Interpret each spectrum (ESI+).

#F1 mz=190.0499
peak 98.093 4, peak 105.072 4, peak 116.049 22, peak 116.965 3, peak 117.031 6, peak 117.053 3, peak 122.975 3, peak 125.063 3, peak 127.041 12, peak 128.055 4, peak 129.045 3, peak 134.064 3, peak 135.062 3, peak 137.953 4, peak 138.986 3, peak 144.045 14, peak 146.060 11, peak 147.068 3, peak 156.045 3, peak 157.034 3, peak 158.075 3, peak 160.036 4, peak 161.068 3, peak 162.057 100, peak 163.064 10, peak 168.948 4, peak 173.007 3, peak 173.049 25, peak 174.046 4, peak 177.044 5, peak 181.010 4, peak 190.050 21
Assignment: Ion C10H8NO3+, likely [M+H]+ of C10H7NO3; structure open. Observed at 1.1 min.

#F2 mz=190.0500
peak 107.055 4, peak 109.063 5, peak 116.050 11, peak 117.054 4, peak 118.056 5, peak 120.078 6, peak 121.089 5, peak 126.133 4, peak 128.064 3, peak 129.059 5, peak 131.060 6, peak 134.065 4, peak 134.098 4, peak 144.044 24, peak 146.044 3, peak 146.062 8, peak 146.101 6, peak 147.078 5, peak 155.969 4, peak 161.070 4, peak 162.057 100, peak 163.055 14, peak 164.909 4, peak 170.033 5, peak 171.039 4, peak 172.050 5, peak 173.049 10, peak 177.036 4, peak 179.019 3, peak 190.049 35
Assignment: The ion is C10H8NO3+. A better scan would help confirm this. Observed at 1.1 min.

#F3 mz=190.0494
peak 105.072 6, peak 116.050 11 = C8H6N+ (C2H2O3 lost), peak 117.056 3, peak 128.053 4, peak 130.064 4, peak 131.057 3, peak 132.046 4, peak 134.058 4, peak 135.065 4, peak 143.085 3, peak 144.043 16 = C9H6NO+ (CH2O2 lost), peak 144.976 3, peak 145.036 3, peak 145.051 3, peak 146.059 3, peak 146.096 6, peak 149.001 3, peak 153.098 3, peak 161.012 3, peak 162.055 100 = C9H8NO2+ (CO lost), peak 163.060 8, peak 173.042 7, peak 177.076 3, peak 183.077 3, peak 190.048 4 = C10H8NO3+ precursor
Assignment: Ion C10H8NO3+, likely [M+H]+ of C10H7NO3; structure open. A better scan would help confirm this. Estimated probability 0.86. Observed at 1.1 min.
Chance of each structure for C10H7NO3 [M+H]+: 8-hydroxy-2-quinolinecarboxylic acid, O=C(O)c1ccc2cccc(O)c2n1 0.13 | Kynurenic acid, O=C(O)c1cc(=O)c2ccccc2[nH]1 0.07 | something else 0.80

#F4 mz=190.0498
peak 105.004 3, peak 116.049 19 = C8H6N+ (C2H2O3 lost), peak 117.960 2, peak 125.098 2, peak 130.063 2, peak 137.057 3, peak 140.068 2, peak 144.046 13, peak 146.092 2, peak 147.079 2, peak 159.032 2, peak 159.082 2, peak 160.061 2, peak 162.055 100 = C9H8NO2+ (CO lost), peak 163.056 8, peak 171.054 2, peak 173.056 2, peak 174.075 4, peak 190.052 3 = C10H8NO3+ precursor
Assignment: Tentatively Kynurenic acid, O=C(O)c1cc(=O)c2ccccc2[nH]1 (C10H7NO3, [M+H]+). A better scan would help confirm this. Estimated probability 0.57. Observed at 1.2 min.
Chance of each structure for C10H7NO3 [M+H]+: Kynurenic acid, O=C(O)c1cc(=O)c2ccccc2[nH]1 0.57 | something else 0.43

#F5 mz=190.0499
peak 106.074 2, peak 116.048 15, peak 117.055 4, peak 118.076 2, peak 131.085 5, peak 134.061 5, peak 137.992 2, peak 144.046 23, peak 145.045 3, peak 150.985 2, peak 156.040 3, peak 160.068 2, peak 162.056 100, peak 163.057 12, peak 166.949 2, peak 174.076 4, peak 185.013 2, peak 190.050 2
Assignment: The ion is C10H8NO3+. A better scan would help confirm this. Observed at 1.2 min.

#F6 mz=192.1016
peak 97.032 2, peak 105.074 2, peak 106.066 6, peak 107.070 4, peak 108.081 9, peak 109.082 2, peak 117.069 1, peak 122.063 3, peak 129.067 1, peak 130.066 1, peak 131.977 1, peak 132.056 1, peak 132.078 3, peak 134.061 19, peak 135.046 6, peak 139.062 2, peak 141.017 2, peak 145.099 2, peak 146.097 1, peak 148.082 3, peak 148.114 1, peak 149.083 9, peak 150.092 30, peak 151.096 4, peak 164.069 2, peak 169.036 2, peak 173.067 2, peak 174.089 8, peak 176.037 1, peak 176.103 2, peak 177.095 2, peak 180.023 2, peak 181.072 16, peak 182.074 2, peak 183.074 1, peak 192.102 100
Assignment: The ion is C11H14NO2+. A better scan would help confirm this. Observed at 2.4 min.

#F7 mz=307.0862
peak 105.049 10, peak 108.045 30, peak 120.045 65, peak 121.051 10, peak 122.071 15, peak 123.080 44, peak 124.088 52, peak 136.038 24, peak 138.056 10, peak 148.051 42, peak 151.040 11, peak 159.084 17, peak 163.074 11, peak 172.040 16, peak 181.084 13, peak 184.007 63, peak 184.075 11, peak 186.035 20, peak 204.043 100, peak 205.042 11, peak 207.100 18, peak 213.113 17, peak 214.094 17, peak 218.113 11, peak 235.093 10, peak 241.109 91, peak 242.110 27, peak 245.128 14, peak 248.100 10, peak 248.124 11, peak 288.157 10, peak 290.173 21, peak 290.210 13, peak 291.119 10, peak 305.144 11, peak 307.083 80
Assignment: Fragments with one fitting formula: 122.071 C6H8N3+, 108.045 C6H6NO+. Candidate ion formulas, none certain: C13H15N4O3S+ (score 0.15, explains 81%). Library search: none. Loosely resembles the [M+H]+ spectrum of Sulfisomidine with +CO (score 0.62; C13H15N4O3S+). Observed at 2.5 min.

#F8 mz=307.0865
peak 95.061 15 = C5H7N2+, peak 120.044 42 = C7H6NO+, peak 122.072 23 = C6H8N3+, peak 123.077 25, peak 124.087 95 = C6H10N3+, peak 125.073 9, peak 125.091 7, peak 136.038 27 = C5H4N4O+•, peak 137.038 7, peak 138.058 9, peak 138.092 8, peak 148.053 22 = C9H8O2+•, peak 149.052 8, peak 158.096 9 = C11H12N+, peak 180.068 7, peak 184.006 52 = C7H6NO3S+, peak 185.010 14, peak 185.097 8, peak 186.033 18 = C6H8N3O2S+, peak 189.128 7, peak 199.117 8, peak 203.073 8, peak 203.113 7, peak 204.045 91, peak 205.045 16, peak 206.036 9, peak 211.134 7, peak 213.113 31 = C12H13N4+ (CH2O3S lost), peak 228.061 9, peak 241.109 97 = C13H13N4O+ (H2O2S lost), peak 242.112 16, peak 244.095 7, peak 288.118 8, peak 290.206 11, peak 305.141 13, peak 307.087 100 = C13H15N4O3S+ precursor
Assignment: Tentatively Cc1cc(C)nc(NS(=O)(=O)c2ccc(NC=O)cc2)n1 (C13H14N4O3S, [M+H]+). Class: Benzene and substituted derivatives. Estimated probability 0.70. Observed at 2.6 min.
Chance of each structure for C13H14N4O3S [M+H]+: Cc1cc(C)nc(NS(=O)(=O)c2ccc(NC=O)cc2)n1 0.70 | something else 0.30

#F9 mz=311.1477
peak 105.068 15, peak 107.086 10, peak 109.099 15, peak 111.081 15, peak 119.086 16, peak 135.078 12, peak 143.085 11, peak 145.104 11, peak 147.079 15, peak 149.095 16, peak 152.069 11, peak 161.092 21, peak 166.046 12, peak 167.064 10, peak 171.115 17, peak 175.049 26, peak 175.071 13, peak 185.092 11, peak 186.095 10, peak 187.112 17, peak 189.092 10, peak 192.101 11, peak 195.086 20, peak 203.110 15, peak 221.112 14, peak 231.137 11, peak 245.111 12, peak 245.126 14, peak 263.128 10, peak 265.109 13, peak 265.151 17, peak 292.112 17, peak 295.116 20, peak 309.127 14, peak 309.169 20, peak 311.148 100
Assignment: Best ion formula, uncertain: C16H23O6+. A better scan would help confirm this. Observed at 2.6 min.

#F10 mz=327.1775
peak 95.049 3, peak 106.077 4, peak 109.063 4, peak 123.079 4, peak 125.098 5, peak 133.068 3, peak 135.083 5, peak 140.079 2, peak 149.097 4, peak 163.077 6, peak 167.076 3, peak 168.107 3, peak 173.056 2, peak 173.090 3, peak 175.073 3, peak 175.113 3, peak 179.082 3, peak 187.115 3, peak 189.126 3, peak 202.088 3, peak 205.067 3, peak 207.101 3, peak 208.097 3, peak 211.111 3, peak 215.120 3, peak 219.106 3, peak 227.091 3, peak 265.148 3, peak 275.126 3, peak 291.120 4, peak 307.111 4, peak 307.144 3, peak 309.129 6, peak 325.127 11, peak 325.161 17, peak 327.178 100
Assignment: Best ion formula, uncertain: C16H24N4NaO2+. A better scan would help confirm this. Observed at 2.6 min.

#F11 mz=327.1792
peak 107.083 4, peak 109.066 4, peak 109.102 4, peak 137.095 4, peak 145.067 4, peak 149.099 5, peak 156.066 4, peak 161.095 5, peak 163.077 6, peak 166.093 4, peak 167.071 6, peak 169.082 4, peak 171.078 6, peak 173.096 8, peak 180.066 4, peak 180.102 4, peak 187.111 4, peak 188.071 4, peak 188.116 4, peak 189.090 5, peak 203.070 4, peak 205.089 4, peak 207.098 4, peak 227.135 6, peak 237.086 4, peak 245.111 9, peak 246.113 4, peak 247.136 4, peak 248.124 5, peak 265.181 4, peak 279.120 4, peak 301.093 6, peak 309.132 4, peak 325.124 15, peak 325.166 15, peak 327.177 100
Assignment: Best ion formula, uncertain: C16H24N4NaO2+. A better scan would help confirm this. Observed at 2.7 min.

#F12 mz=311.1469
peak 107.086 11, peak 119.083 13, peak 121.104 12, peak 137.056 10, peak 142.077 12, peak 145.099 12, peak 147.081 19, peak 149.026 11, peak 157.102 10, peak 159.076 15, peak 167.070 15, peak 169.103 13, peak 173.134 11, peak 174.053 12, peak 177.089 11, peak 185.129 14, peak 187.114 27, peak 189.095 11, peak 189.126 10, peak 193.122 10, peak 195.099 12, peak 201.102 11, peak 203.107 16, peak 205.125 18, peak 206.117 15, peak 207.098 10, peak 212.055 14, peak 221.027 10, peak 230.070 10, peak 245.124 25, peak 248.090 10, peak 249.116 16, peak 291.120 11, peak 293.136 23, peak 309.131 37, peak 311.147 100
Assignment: Best ion formula, uncertain: C16H23O6+. A better scan would help confirm this. Observed at 2.7 min.

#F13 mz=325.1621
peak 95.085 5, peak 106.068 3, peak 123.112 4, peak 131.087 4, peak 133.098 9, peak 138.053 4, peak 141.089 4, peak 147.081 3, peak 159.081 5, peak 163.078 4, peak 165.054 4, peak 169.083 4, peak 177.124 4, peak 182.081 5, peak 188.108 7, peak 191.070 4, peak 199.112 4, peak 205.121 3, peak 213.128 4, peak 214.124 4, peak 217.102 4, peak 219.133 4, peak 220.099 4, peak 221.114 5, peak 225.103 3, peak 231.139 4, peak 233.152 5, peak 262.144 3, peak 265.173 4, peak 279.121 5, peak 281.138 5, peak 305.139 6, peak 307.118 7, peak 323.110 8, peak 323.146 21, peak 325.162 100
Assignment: Best ion formula, uncertain: C15H26NaO6+. A better scan would help confirm this. Observed at 2.7 min.

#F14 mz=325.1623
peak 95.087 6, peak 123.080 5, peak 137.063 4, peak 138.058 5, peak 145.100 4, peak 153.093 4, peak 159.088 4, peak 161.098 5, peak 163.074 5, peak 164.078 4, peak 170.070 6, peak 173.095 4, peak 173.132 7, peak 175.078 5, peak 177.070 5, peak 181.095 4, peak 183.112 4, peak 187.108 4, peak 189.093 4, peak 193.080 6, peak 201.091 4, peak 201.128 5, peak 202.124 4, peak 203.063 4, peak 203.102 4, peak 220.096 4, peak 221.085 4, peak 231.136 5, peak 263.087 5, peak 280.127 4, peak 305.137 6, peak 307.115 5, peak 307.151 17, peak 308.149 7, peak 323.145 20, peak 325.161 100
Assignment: Best ion formula, uncertain: C15H26NaO6+. A better scan would help confirm this. Observed at 2.8 min.

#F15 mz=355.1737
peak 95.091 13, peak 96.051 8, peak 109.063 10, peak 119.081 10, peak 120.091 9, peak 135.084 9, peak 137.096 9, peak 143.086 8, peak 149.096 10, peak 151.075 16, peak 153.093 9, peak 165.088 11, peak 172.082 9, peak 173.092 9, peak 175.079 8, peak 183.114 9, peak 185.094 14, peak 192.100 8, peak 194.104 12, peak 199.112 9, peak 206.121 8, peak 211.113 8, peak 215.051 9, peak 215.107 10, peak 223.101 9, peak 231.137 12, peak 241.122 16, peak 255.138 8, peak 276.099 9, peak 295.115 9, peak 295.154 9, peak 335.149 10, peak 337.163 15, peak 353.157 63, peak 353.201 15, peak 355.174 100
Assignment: Mass differences fit H2O to 337.163. Fragments with one fitting formula: 149.096 C10H13O+, 119.081 C4H11N2O2+. No formula scored well. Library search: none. Observed at 2.8 min.

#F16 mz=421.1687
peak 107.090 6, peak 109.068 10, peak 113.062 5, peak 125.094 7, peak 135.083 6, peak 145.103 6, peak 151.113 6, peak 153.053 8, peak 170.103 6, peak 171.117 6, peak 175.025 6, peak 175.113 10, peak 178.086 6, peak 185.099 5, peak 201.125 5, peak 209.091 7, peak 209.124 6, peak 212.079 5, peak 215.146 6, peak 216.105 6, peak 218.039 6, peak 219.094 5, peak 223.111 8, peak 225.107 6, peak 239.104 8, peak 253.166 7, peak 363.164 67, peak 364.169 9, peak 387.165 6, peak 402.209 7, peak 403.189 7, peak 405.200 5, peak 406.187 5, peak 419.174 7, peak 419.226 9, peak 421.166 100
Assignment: Fragments with one fitting formula: 171.117 C13H15+, 170.103 C6H12N5O+. Candidate ion formulas, none certain: C23H25N4O2S+ (score 0.14, explains 64%). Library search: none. Observed at 2.8 min.

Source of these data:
Source: Atta texana
Instrument: maXis
Study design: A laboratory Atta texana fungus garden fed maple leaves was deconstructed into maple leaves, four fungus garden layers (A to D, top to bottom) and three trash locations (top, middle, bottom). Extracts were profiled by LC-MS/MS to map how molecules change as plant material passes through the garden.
Setting: trash location TT
Extract: dichloromethane-methanol (2:1)
Material: ant trash material
Method: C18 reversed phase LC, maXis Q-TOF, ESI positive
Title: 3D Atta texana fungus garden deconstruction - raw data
Keywords: Atta texana, Fungus-growing Atta texana
